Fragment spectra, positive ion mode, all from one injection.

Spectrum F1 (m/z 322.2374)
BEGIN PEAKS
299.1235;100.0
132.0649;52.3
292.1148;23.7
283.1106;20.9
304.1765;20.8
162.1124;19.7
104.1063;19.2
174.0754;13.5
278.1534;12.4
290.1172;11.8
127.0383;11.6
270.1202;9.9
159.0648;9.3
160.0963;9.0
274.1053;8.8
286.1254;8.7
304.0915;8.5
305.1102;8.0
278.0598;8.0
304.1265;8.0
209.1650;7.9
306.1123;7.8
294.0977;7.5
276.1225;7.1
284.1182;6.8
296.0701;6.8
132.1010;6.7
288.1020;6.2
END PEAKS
Ion formula C19H32NO3+; adduct and structure open. A better scan would help confirm this. Retention time: 0.8 min.

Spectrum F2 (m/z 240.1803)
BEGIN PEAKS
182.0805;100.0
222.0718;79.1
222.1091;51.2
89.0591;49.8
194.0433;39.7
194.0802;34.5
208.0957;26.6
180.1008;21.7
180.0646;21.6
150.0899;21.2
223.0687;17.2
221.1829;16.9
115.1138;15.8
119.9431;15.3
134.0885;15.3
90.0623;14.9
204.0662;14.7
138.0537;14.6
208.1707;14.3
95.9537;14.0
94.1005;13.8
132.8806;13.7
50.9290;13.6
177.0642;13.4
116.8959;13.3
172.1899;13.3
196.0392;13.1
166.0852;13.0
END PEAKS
Ion formula C10H26NO5+; adduct and structure open. A better scan would help confirm this. Retention time: 0.8 min.

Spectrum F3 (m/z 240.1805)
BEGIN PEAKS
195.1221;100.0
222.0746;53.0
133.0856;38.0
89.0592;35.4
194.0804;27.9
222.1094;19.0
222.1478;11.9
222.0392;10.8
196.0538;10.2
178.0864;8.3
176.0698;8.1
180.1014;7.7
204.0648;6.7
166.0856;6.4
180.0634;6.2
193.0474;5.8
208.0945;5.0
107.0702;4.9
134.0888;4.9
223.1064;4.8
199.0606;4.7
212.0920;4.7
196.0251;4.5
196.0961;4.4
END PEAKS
Tentatively 3,6,9,12-Tetraoxatetradecan-1-ol, CCOCCOCCOCCOCCO (C10H22O5, [M+NH4]+). Retention time: 1.3 min.

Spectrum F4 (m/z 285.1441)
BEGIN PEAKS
285.1437;100.0 C13H21N2O5+ precursor
270.1201;11.9 C12H18N2O5+•
239.1382;2.8 C12H19N2O3+ (loss of CH2O2)
239.1030;2.5
252.1087;2.2 C12H16N2O4+•
197.0919;1.8 C9H13N2O3+ (loss of C4H8O2)
267.0963;1.6
267.1340;1.6
226.1288;1.6
225.1236;1.5
225.0896;0.7
267.1766;0.6
241.0990;0.5
243.1363;0.5
END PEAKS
Tentatively Palythene, CC=CNC1=C(OC)C(=NCC(=O)O)CC(O)(CO)C1 (C13H20N2O5, [M+H]+). A better scan would help confirm this. (p = 0.70). Retention time: 0.7 min.
Candidates for C13H20N2O5 [M+H]+, with the chance of each: Palythene, CC=CNC1=C(OC)C(=NCC(=O)O)CC(O)(CO)C1, p=70%; not listed, p=30%

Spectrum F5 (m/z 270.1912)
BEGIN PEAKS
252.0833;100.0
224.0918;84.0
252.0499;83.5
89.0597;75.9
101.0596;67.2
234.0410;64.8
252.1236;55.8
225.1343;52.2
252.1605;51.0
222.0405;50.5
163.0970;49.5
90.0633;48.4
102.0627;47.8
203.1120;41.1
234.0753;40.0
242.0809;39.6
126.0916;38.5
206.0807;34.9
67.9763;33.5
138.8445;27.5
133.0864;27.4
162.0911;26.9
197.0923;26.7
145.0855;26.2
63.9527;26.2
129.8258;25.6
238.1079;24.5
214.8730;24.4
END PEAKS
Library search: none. No formula scored well. Retention time: 1.1 min.

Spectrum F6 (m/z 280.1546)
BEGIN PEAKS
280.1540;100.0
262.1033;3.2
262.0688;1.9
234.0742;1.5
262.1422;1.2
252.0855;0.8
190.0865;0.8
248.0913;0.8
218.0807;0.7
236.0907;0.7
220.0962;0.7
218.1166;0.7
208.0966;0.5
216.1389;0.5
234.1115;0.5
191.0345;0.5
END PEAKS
Tentative composition C15H22NO4+. Another ion of the same compound would help confirm this. Retention time: 1.3 min.

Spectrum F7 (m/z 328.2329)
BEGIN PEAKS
133.0853;100.0
283.1744;79.3 C12H27O7+ (loss of C2H7N)
89.0592;71.2 C4H9O2+
158.1169;52.4 C8H16NO2+ (loss of C6H18O5)
177.1119;30.4 C8H17O4+ (loss of C6H17NO3)
176.1273;28.7 C8H18NO3+ (loss of C6H16O4)
140.1061;14.2
310.2343;9.7
239.1477;9.4 C10H23O6+ (loss of C4H11NO)
195.1211;9.2 C8H19O5+ (loss of C6H15NO2)
282.0949;8.8
134.0891;8.7
107.0695;6.3 C4H11O3+
230.1283;6.1
85.0891;5.7
178.0596;5.5
115.0417;5.4
120.0001;5.4
135.0407;5.3
83.9184;5.2
93.0897;5.1
60.0700;5.0
52.0834;5.0
67.0644;4.9
END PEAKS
Tentative composition C14H34NO7+. (p = 0.90). Retention time: 0.8 min.

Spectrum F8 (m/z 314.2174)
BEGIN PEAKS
269.1586;100.0 C11H25O7+ (loss of C2H7N)
101.0591;79.7 C5H9O2+
89.0591;58.2 C4H9O2+
145.0854;57.5 C7H13O3+ (loss of C6H19NO4)
130.0493;42.2
163.0959;33.2 C7H15O4+ (loss of C6H17NO3)
231.0426;32.0
84.0439;31.1
133.0853;25.9
107.0696;24.5 C4H11O3+
296.0769;19.7
296.1150;19.6
191.0475;16.9
151.0954;15.3 C6H15O4+ (loss of C7H17NO3)
207.1213;14.8
308.0897;13.0
90.0543;11.8
225.1325;11.0 C9H21O6+ (loss of C4H11NO)
296.1496;9.5
268.0784;9.1
222.0747;9.0
177.0318;8.5
193.0635;7.8
235.0191;7.5
249.0342;7.1
179.0491;7.0
57.0334;6.1 C3H5O+
250.0686;6.0
END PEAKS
Tentative composition C13H32NO7+. (p = 0.81). Retention time: 0.9 min.

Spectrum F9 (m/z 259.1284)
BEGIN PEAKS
259.1265;100.0 C11H19N2O5+ precursor
244.1045;11.7 C10H16N2O5+•
223.1070;1.4 C11H15N2O3+ (loss of 2 H2O)
241.1188;1.1
241.1339;1.1
213.0845;0.9
184.0839;0.8
170.0810;0.7 C8H12NO3+ (loss of C3H7NO2)
212.0949;0.6
241.0968;0.6
199.1109;0.6
211.1085;0.5
185.0935;0.5
END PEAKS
C11H19N2O5+; most likely C11H18N2O5 as [M+H]+. No structure assigned. Likely class: Carboxylic acids and derivatives. A better scan would help confirm this. (p = 0.92). Retention time: 0.6 min.
Candidates for C11H18N2O5 [M+H]+, with the chance of each: aplysiapalythine C, CN=C1CC(O)(CO)CC(NCC(=O)O)=C1OC, p=35%; not listed, p=65%

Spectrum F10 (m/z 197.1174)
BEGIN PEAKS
197.1162;100.0 C11H17O3+ precursor
179.1056;46.6 C11H15O2+ (loss of H2O)
151.0746;15.7 C9H11O2+ (loss of C2H6O)
135.1161;15.4 C10H15+ (loss of CH2O3)
137.0588;14.9 C8H9O2+ (loss of C3H8O)
141.0900;11.3 C8H13O2+ (loss of C3H4O)
161.0955;10.7 C11H13O+ (loss of 2 H2O)
179.0690;8.4
169.0849;8.0 C9H13O3+ (loss of C2H4)
137.0952;8.0 C9H13O+ (loss of C2H4O2)
155.0694;6.7 C8H11O3+ (loss of C3H6)
141.0532;5.8 C7H9O3+ (loss of C4H8)
123.0796;5.2 C8H11O+ (loss of C3H6O2)
127.0750;5.0 C7H11O2+ (loss of C4H6O)
133.1003;4.9
128.1414;4.8
88.0504;4.3
68.9306;4.2
121.8511;4.0
END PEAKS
[M+H]+ of C11H16O3; probably Loliolide, CC1(C)CC(O)CC2(C)OC(=O)C=C12 or a near isomer. (p = 0.78). Retention time: 0.2 min.
Candidates for C11H16O3 [M+H]+, with the chance of each: Loliolide, CC1(C)CC(O)CC2(C)OC(=O)C=C12, p=43%; not listed, p=57%

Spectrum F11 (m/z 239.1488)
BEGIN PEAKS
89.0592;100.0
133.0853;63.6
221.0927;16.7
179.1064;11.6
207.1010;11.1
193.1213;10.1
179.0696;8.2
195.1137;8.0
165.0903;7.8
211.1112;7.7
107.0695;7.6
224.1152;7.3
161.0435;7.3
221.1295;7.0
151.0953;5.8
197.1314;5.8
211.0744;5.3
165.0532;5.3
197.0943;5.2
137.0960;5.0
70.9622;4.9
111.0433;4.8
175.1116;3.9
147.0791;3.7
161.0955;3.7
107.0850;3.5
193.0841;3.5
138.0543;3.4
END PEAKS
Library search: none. Ranked ion formulas (unconfirmed): C10H23O6+ (38% of fragment height). Fragments with one fitting formula: 107.0695 C4H11O3+, 89.0592 C4H9O2+. Possible markers: 89.0592 (polyethylene glycol unit). Retention time: 0.6 min.

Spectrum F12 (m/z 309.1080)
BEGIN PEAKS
309.1073;100.0 C14H17N2O6+ precursor
253.1423;39.0
221.1162;34.4 C13H17O3+ (loss of CN2O3)
291.0964;25.0 C14H15N2O5+ (loss of H2O)
115.0384;10.6 C5H7O3+ (loss of C9H10N2O3)
291.1324;9.3
263.1016;6.3 C13H15N2O4+ (loss of CH2O2)
193.1216;6.1 C12H17O2+ (loss of C2N2O4)
273.0858;5.6 C14H13N2O4+ (loss of 2 H2O)
291.1931;4.7
85.0277;4.2 C4H5O2+
235.1315;3.7
161.0948;3.6 C11H13O+ (loss of C3H4N2O5)
179.1060;3.5 C11H15O2+ (loss of C3H2N2O4)
203.1060;3.3 C13H15O2+ (loss of CH2N2O4)
165.0543;2.8 C9H9O3+ (loss of C5H8N2O3)
292.0790;2.6
197.0790;2.5 C10H13O4+ (loss of C4H4N2O2)
247.1085;2.5
175.1112;2.2 C12H15O+ (loss of C2H2N2O5)
133.1002;2.1
263.0786;2.0
277.1776;2.0
281.1136;2.0
249.1841;1.8
57.0697;1.6 C4H9+
264.0850;1.6 C13H14NO5+ (loss of CH3NO)
277.0817;1.6
END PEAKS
C14H17N2O6+; most likely C14H16N2O6 as [M+H]+. No structure assigned. A better scan would help confirm this. (p = 0.83). Retention time: 1.2 min.

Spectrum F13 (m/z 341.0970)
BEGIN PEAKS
341.0951;100.0 C10H23NaO9P+ precursor
261.1301;76.4 C10H22NaO6+ (loss of HPO3)
323.0849;32.1 C10H21NaO8P+ (loss of H2O)
323.1228;10.6
295.1279;4.8
243.1188;4.2 C10H20NaO5+ (loss of H3PO4)
111.0434;4.1 C6H7O2+
305.1122;3.8
295.0936;3.3
277.1161;2.6
279.1310;2.6
324.1053;2.5
END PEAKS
Tentative composition C10H23NaO9P+. (p = 0.68). Retention time: 1.2 min.
Candidates for C10H23O9P [M+Na]+, with the chance of each: O=P(O)(O)OCCOCCOCCOCCOCCO (in silico), p=10%; not listed, p=90%

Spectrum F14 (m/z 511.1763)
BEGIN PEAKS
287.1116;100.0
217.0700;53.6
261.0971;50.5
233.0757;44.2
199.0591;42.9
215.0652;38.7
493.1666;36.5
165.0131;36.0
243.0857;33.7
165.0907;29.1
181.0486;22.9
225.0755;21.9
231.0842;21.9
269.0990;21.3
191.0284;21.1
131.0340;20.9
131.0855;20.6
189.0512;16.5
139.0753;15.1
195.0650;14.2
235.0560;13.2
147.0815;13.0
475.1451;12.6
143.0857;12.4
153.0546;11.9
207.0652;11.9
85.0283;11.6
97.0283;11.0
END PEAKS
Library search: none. No formula scored well. Fragments with one fitting formula: 97.0283 C5H5O2+, 85.0283 C4H5O2+. Retention time: 1.3 min.

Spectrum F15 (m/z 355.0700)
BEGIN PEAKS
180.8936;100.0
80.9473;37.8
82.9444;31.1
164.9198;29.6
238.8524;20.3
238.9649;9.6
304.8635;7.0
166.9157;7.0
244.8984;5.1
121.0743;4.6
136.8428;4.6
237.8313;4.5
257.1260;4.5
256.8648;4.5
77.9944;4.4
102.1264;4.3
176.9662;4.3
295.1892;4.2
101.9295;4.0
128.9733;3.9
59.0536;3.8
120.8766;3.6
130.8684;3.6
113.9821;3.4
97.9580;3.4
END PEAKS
Likely inorganic or metal-containing ion. (p = 0.65). Retention time: 0.6 min.

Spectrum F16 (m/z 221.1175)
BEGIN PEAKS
221.1163;100.0 C13H17O3+ precursor
165.0540;40.0 C9H9O3+ (loss of C4H8)
179.1060;28.1 C11H15O2+ (loss of C2H2O)
203.1060;5.8 C13H15O2+ (loss of H2O)
193.1214;5.0 C12H17O2+ (loss of CO)
175.1106;2.8 C12H15O+ (loss of CH2O2)
137.0591;2.7 C8H9O2+ (loss of C5H8O)
161.0962;2.3 C11H13O+ (loss of C2H4O2)
175.0749;2.0 C11H11O2+ (loss of C2H6O)
193.0845;1.9 C11H13O3+ (loss of C2H4)
175.1472;1.9
121.0641;1.5
203.0698;1.4
111.0799;1.4
147.0795;1.3
203.1417;1.3
END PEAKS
C13H17O3+; most likely C13H16O3 as [M+H]+. No structure assigned. (p = 0.80). Retention time: 0.5 min.

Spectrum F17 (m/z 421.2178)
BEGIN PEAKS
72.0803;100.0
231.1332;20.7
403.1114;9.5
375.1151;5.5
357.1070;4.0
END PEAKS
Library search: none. Ranked ion formulas (unconfirmed): C18H33N2O9+ (49% of fragment height). Fragments with one fitting formula: 72.0803 C4H10N+. Retention time: 1.0 min.

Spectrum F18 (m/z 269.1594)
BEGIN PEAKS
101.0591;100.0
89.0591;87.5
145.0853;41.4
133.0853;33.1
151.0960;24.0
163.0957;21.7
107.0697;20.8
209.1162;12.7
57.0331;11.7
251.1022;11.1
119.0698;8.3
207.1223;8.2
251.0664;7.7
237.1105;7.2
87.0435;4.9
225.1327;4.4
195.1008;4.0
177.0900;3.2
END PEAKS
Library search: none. Ranked ion formulas (unconfirmed): C11H25O7+ (78% of fragment height). The first would be C11H24O7 as [M+H]+. Assuming C11H25O7+: fragment formulas: 225.1327 C9H21O6+, 207.1223 C9H19O5+, 163.0957 C7H15O4+, 151.0960 C6H15O4+, 145.0853 C7H13O3+, 119.0698 C5H11O3+, 107.0697 C4H11O3+, 101.0591 C5H9O2+, 89.0591 C4H9O2+, 87.0435 C4H7O2+, 57.0331 C3H5O+. Retention time: 0.9 min.

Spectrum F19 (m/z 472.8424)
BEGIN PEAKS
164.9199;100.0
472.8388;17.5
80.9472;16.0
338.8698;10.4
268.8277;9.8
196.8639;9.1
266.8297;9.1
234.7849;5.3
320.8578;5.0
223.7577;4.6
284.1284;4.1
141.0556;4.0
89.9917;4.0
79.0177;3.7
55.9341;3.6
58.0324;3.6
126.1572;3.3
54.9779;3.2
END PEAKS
Likely inorganic or metal-containing ion. (p = 0.65). Retention time: 0.6 min.

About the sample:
Source given for the study: environmental samples
MS platform: LTQ Orbitrap Elite
This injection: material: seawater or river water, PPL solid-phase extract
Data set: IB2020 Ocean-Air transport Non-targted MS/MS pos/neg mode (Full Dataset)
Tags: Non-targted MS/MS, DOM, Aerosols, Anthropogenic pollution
